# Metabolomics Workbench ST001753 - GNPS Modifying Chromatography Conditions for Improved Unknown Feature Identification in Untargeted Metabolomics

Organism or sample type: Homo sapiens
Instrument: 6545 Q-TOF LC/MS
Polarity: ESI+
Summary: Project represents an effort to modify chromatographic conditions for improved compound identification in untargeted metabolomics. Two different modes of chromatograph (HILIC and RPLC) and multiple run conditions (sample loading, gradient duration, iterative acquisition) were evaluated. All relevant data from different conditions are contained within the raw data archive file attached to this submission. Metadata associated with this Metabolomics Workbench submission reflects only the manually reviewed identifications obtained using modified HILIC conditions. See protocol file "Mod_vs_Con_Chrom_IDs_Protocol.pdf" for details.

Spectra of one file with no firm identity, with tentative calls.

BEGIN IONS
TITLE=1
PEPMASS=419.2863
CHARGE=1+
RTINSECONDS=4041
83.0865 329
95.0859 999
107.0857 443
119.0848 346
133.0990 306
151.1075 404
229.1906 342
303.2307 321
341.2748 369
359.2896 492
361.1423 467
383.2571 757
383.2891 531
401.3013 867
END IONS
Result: Small ions: 107.0857 C8H11+, 95.0859 C7H11+, 83.0865 C6H11+.

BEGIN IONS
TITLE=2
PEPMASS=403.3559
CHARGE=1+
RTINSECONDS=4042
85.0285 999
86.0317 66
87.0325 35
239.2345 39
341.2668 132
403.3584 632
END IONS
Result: Small ions: 85.0285 C4H5O2+. Ranked ion formulas (unconfirmed): C27H47O2+ 0.60.

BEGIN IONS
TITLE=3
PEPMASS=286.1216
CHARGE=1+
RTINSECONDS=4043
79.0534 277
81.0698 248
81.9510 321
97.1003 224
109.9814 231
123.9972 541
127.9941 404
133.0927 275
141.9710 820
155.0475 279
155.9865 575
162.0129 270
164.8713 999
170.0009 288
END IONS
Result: Small ions: 97.1003 C7H13+, 81.0698 C6H9+.
